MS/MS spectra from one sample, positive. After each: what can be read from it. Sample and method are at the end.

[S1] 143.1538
(59.0630, 14) / (84.0821, 7) C5H10N+ (C3H9N lost) / (101.1078, 10) C5H13N2+ (C3H6 lost) / (102.0919, 1) / (143.1550, 100) C8H19N2+ precursor
Likely formula C8H18N2 ([M+H]+, ion C8H19N2+). Class: Organonitrogen compounds. Eluted at 6.4 min.
Structure candidates for C8H18N2 [M+H]+, most likely first: N,N'-di(propan-2-yl)ethene-1,2-diamine, CC(C)NC=CNC(C)C (6%) | N,N'-di(propan-2-yl)ethanimidamide, CC(=NC(C)C)NC(C)C (6%) | other (88%)

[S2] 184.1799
(59.0637, 10) / (82.9986, 35) / (84.0817, 6) C5H10N+ / (101.0054, 13) / (101.1078, 100) C5H13N2+ (C5H9N lost) / (101.9537, 5) / (111.0021, 3) / (124.0198, 7) / (124.0277, 4) / (142.0999, 4) / (143.0589, 12) / (167.0994, 12) / (184.1809, 91) C10H22N3+ precursor
Best ion formula, uncertain: C10H22N3+. This ion alone may not settle the call. Eluted at 6.4 min.

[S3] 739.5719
(146.9809, 1) / (556.5036, 20) / (680.4971, 27) C37H72NNaO6P+ (C3H9N lost) / (739.5723, 100) C40H81N2NaO6P+ precursor
Likely formula C40H81N2O6P ([M+Na]+, ion C40H81N2NaO6P+). Class: Sphingolipids. Eluted at 6.5 min.

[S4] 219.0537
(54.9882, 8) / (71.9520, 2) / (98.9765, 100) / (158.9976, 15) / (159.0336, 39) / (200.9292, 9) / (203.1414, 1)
Likely metal adduct ion. Eluted at 6.5 min.

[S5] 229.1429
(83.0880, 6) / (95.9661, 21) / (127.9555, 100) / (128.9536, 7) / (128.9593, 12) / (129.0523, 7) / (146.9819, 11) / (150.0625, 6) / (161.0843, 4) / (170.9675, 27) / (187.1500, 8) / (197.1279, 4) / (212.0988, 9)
Best ion formula, uncertain: C12H21O4+. This spectrum alone may not be enough to confirm it. Much of the strong signal is not assigned to this ion. Eluted at 6.5 min.

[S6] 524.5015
(59.0625, 2) / (88.1115, 1) / (100.1138, 2) / (224.2374, 11) C15H30N+ / (236.2369, 70) C16H30N+ / (254.2478, 13) C16H32NO+ / (270.2830, 2) / (476.4848, 2) / (488.4744, 12) / (506.4947, 100) C33H64NO2+ (H2O lost) / (507.4931, 3) / (524.5016, 26) C33H66NO3+ precursor
Tentatively the lipid Cer 33:1;O2 (C33H65NO3, [M+H]+). This scan alone may not settle the call. Eluted at 6.5 min.

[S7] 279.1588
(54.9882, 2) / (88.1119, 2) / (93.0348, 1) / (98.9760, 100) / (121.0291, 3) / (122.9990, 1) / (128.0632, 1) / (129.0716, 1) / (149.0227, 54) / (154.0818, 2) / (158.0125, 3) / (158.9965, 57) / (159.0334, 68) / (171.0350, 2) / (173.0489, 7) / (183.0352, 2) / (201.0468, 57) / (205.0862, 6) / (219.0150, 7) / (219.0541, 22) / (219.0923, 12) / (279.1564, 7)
Likely calcium adduct ion: CaC10H27N2O4+. Eluted at 6.6 min.

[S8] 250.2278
(55.0586, 1) / (62.9810, 1) / (66.0359, 1) / (84.0841, 2) / (98.9830, 2) / (100.1157, 4) / (108.0800, 4) C7H10N+ / (123.0798, 1) / (124.0879, 42) C6H10N3+ / (125.1083, 6) C7H13N2+ / (134.0910, 6) / (166.0644, 1) / (166.1349, 50) C9H16N3+ (C6H12 lost) / (167.1555, 9) C10H19N2+ (C5H9N lost) / (192.1450, 3) / (208.1327, 3) / (208.1520, 1) / (208.1815, 57) C12H22N3+ (C3H6 lost) / (231.9144, 2) / (233.1692, 4) / (233.2069, 1) / (250.2276, 100) C15H28N3+ precursor
Likely formula C15H27N3 ([M+H]+, ion C15H28N3+). Eluted at 6.6 min.

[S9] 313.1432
(65.0433, 2) / (84.0817, 1) / (91.0552, 75) C7H7+ / (121.0291, 4) C7H5O2+ / (149.0231, 100) C8H5O3+ / (205.0866, 29) C12H13O3+ / (239.0762, 2) / (252.9014, 2) / (253.1449, 2) / (313.1450, 44) C19H21O4+ precursor
[M+H]+ of C19H20O4; probably Benzyl butyl phthalate, CCCCOC(=O)c1ccccc1C(=O)OCc1ccccc1 or a near isomer. Class: Benzene and substituted derivatives. Eluted at 6.7 min.
Structure candidates for C19H20O4 [M+H]+, most likely first: Benzyl butyl phthalate, CCCCOC(=O)c1ccccc1C(=O)OCc1ccccc1 (45%) | other (55%)

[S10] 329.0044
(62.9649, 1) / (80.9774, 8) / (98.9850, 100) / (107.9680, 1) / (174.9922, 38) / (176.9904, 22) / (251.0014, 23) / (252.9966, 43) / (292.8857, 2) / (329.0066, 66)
Best ion formula, uncertain: C9H19Cl3O4P+. What was isolated is the M+2 isotope of that ion. Eluted at 6.7 min.

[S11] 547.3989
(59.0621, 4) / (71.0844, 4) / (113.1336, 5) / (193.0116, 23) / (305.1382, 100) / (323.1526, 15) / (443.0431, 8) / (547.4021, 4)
Formula: undetermined. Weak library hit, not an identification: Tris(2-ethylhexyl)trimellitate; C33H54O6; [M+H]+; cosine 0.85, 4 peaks. Eluted at 6.8 min.

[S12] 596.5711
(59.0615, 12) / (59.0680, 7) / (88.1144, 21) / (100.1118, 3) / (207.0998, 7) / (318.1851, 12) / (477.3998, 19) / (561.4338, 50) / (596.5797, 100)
By mass alone: 100.1118 C6H14N+, 59.0615 C2H7N2+. Formula: undetermined. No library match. Eluted at 6.8 min.

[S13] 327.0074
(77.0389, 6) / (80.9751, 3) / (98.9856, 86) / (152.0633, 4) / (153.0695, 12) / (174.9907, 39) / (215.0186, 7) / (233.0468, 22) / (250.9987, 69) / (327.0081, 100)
Best ion formula, uncertain: C9H19Cl3O4P+. This spectrum alone may not be enough to confirm it. Eluted at 6.9 min.

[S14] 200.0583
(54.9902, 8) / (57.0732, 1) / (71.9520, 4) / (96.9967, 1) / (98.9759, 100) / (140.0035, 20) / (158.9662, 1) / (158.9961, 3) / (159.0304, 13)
Likely calcium adduct ion: CaC7H14NO3+. Eluted at 6.9 min.

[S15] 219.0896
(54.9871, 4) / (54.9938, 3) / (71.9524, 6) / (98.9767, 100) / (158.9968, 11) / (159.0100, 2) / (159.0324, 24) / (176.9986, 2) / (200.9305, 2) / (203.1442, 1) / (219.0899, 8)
Likely metal adduct ion. Eluted at 6.9 min.

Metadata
Run type: standard
Material: lipid standards
Method: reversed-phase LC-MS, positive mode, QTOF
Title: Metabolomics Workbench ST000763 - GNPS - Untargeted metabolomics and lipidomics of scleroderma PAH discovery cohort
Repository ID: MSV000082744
